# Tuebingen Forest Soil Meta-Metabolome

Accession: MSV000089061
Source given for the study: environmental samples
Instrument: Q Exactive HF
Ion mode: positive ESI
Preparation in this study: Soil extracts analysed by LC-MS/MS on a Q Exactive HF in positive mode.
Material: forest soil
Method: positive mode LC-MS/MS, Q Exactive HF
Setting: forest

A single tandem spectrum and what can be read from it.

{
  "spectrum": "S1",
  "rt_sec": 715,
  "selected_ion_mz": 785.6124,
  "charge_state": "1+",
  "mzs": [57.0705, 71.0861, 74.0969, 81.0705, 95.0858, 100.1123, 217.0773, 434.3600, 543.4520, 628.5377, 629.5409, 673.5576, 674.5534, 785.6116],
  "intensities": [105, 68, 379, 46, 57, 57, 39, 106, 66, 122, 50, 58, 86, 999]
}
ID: By mass alone: 100.1123 C6H14N+, 95.0858 C7H11+, 74.0969 C4H12N+, 71.0861 C5H11+. No confident formula. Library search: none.
